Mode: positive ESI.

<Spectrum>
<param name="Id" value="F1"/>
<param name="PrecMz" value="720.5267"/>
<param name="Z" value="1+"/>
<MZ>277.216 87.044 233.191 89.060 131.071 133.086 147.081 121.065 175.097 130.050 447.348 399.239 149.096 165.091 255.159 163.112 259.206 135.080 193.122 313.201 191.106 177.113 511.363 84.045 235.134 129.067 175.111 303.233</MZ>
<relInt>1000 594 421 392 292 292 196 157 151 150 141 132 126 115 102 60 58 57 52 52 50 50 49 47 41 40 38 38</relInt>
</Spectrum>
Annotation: Low-mass fragments fit 165.091 C10H13O2+, 163.112 C11H15O+, 149.096 C10H13O+, 135.080 C9H11O+, 133.086 C6H13O3+, 131.071 C6H11O3+, 130.050 C5H8NO3+, 121.065 C8H9O+, 89.060 C4H9O2+, 87.044 C4H7O2+. Commonly read as 133.086 (polyethylene glycol unit), 89.060 (polyethylene glycol unit), though other structures fit. RT = 11.0 min

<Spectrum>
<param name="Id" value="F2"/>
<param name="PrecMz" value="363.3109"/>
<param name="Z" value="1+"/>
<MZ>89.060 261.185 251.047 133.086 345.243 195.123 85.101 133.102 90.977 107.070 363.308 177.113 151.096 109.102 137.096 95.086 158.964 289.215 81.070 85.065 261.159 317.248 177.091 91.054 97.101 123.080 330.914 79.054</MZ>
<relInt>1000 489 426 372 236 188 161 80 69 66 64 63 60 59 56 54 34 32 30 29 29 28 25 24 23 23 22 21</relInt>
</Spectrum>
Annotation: Low-mass fragments fit 137.096 C9H13O+, 133.102 C10H13+, 133.086 C6H13O3+, 109.102 C8H13+, 107.070 C4H11O3+, 95.086 C7H11+, 89.060 C4H9O2+, 85.101 C6H13+. Commonly read as 133.086 (polyethylene glycol unit), 89.060 (polyethylene glycol unit), though other structures fit. RT = 10.9 min

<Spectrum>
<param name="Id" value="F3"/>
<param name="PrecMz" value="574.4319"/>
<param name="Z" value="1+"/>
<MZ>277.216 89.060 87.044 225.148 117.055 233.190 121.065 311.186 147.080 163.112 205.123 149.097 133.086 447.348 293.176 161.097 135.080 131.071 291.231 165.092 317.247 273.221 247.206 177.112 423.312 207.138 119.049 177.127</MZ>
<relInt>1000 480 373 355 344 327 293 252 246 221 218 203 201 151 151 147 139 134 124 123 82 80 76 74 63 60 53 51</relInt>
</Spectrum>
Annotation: Low-mass fragments fit 163.112 C11H15O+, 149.097 C10H13O+, 135.080 C9H11O+, 133.086 C6H13O3+, 131.071 C6H11O3+, 121.065 C8H9O+, 117.055 C5H9O3+, 89.060 C4H9O2+, 87.044 C4H7O2+. Commonly read as 133.086 (polyethylene glycol unit), 89.060 (polyethylene glycol unit), though other structures fit. RT = 10.9 min

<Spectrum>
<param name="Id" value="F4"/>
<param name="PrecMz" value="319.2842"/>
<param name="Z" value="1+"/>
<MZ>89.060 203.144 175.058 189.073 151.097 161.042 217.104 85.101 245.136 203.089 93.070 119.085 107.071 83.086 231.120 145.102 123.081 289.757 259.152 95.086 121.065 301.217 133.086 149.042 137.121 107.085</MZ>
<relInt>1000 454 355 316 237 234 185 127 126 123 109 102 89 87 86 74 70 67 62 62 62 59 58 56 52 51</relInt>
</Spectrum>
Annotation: Low-mass fragments fit 151.097 C6H15O4+, 133.086 C6H13O3+, 119.085 C9H11+, 107.085 C8H11+, 107.071 C4H11O3+, 95.086 C7H11+, 93.070 C7H9+, 89.060 C4H9O2+, 85.101 C6H13+, 83.086 C6H11+. Commonly read as 89.060 (polyethylene glycol unit), though other structures fit. RT = 10.9 min

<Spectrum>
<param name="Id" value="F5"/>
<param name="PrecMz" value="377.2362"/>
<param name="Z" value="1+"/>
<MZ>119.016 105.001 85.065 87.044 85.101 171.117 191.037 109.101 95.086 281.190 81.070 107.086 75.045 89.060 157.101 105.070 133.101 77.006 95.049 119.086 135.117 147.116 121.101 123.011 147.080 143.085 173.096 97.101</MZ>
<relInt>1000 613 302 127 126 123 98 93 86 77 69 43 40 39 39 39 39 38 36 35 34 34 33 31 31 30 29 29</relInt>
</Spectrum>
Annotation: Low-mass fragments fit 171.117 C13H15+, 109.101 C8H13+, 95.086 C7H11+, 87.044 C4H7O2+, 85.101 C6H13+, 85.065 C5H9O+, 81.070 C6H9+. RT = 10.8 min

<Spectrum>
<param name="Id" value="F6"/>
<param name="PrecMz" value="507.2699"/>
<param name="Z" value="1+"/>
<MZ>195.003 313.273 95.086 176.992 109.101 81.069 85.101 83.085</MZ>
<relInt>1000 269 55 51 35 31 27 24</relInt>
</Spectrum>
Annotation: Low-mass fragments fit 95.086 C7H11+. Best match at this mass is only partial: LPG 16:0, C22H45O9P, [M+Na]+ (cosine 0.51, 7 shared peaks). RT = 10.8 min

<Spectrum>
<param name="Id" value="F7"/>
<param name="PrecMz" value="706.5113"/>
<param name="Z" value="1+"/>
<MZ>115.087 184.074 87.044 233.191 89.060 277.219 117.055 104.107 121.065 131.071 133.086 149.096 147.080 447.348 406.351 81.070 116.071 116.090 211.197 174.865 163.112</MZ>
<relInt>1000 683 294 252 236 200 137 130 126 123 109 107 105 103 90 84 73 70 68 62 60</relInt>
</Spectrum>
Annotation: Low-mass fragments fit 163.112 C11H15O+, 149.096 C10H13O+, 133.086 C6H13O3+, 131.071 C6H11O3+, 121.065 C8H9O+, 117.055 C5H9O3+, 116.071 C5H10NO2+, 115.087 C5H11N2O+, 104.107 C5H14NO+, 89.060 C4H9O2+, 87.044 C4H7O2+, 81.070 C6H9+. Commonly read as 89.060 (polyethylene glycol unit), though other structures fit. RT = 10.8 min

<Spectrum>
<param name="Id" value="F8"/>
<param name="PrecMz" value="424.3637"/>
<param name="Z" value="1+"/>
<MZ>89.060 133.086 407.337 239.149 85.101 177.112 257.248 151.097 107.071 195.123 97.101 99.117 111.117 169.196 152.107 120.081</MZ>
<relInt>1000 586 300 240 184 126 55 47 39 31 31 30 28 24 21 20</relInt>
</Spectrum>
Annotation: Low-mass fragments fit 133.086 C6H13O3+, 89.060 C4H9O2+, 85.101 C6H13+. Commonly read as 133.086 (polyethylene glycol unit), 89.060 (polyethylene glycol unit), though other structures fit. RT = 10.9 min

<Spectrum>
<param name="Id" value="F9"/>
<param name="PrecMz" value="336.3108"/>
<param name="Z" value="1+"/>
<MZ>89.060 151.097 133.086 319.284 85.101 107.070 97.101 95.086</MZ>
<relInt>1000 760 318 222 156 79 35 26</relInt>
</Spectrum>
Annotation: Low-mass fragments fit 151.097 C6H15O4+, 133.086 C6H13O3+, 107.070 C4H11O3+, 89.060 C4H9O2+, 85.101 C6H13+. Commonly read as 133.086 (polyethylene glycol unit), 89.060 (polyethylene glycol unit), though other structures fit. RT = 10.9 min

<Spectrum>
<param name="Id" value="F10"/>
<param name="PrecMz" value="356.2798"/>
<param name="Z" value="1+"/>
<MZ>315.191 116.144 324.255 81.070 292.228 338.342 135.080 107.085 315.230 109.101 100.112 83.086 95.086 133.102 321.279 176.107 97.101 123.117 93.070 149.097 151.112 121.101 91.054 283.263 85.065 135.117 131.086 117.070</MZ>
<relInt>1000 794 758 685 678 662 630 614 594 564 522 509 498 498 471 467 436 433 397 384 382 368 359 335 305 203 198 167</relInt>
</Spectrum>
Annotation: Low-mass fragments fit 151.112 C10H15O+, 149.097 C10H13O+, 135.117 C10H15+, 135.080 C9H11O+, 133.102 C10H13+, 131.086 C10H11+, 123.117 C9H15+, 121.101 C9H13+, 117.070 C9H9+, 116.144 C7H18N+, 109.101 C8H13+, 107.085 C8H11+, 100.112 C6H14N+, 97.101 C7H13+, 95.086 C7H11+, 93.070 C7H9+, 91.054 C7H7+, 85.065 C5H9O+, 83.086 C6H11+, 81.070 C6H9+. Commonly read as 91.054 (benzyl or tropylium), though other structures fit. RT = 10.8 min

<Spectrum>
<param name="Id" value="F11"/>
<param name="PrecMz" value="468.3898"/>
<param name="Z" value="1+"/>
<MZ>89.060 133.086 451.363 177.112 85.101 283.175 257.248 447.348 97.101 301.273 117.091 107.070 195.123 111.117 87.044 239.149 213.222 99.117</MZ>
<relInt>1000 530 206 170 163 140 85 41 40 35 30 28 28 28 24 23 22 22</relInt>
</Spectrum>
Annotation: Low-mass fragments fit 133.086 C6H13O3+, 89.060 C4H9O2+, 85.101 C6H13+. Commonly read as 133.086 (polyethylene glycol unit), 89.060 (polyethylene glycol unit), though other structures fit. RT = 10.9 min

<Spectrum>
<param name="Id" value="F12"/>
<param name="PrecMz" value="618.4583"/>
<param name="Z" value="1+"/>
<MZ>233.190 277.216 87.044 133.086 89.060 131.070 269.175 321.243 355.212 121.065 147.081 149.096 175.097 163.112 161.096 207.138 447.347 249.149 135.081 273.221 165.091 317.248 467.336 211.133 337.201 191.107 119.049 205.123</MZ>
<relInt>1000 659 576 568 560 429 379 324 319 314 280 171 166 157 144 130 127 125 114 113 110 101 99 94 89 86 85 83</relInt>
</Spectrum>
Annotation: Low-mass fragments fit 163.112 C11H15O+, 149.096 C10H13O+, 135.081 C9H11O+, 133.086 C6H13O3+, 131.070 C6H11O3+, 121.065 C8H9O+, 89.060 C4H9O2+, 87.044 C4H7O2+. Commonly read as 133.086 (polyethylene glycol unit), 89.060 (polyethylene glycol unit), though other structures fit. RT = 10.9 min

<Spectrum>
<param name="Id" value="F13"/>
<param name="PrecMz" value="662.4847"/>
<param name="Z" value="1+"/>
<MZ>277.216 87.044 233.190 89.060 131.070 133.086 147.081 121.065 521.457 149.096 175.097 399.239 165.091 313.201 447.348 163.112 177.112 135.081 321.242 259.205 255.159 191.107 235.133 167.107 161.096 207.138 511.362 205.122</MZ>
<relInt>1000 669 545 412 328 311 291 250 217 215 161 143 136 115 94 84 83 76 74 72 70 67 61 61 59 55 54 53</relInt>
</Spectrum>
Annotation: Low-mass fragments fit 165.091 C10H13O2+, 163.112 C11H15O+, 149.096 C10H13O+, 135.081 C9H11O+, 133.086 C6H13O3+, 131.070 C6H11O3+, 121.065 C8H9O+, 89.060 C4H9O2+, 87.044 C4H7O2+. Commonly read as 133.086 (polyethylene glycol unit), 89.060 (polyethylene glycol unit), though other structures fit. RT = 10.8 min

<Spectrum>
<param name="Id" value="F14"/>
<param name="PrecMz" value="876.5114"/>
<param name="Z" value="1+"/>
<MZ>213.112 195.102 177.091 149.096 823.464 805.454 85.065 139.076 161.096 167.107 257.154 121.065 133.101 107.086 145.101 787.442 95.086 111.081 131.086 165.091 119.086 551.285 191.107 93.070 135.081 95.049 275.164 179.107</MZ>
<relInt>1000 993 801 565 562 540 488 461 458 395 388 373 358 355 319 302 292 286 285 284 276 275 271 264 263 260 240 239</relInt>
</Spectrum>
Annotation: Low-mass fragments fit 149.096 C10H13O+, 145.101 C11H13+, 135.081 C9H11O+, 133.101 C10H13+, 131.086 C10H11+, 121.065 C8H9O+, 119.086 C9H11+, 111.081 C7H11O+, 107.086 C8H11+, 95.086 C7H11+, 95.049 C6H7O+, 93.070 C7H9+, 85.065 C5H9O+. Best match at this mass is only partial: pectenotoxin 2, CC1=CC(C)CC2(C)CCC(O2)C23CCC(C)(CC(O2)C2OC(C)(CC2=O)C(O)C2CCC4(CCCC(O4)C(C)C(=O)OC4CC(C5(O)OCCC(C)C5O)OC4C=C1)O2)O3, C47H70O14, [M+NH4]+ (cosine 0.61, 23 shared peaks). RT = 10.9 min

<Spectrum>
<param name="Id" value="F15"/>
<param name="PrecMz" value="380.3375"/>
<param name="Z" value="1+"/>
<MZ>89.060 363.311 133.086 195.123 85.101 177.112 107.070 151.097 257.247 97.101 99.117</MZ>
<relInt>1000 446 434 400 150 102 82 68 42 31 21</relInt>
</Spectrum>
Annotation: Low-mass fragments fit 151.097 C6H15O4+, 133.086 C6H13O3+, 107.070 C4H11O3+, 89.060 C4H9O2+, 85.101 C6H13+. Commonly read as 133.086 (polyethylene glycol unit), 89.060 (polyethylene glycol unit), though other structures fit. RT = 10.9 min

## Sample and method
Organism listed for the study: Pseudonitzschia
Instrument: Q-Exactive
Study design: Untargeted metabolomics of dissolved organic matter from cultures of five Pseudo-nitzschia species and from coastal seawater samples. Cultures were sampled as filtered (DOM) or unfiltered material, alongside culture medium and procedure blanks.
Setting: coastal seawater site
Material: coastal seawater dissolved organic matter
Extract: unfiltered
Title: Pseudonitzschia Metabolomes
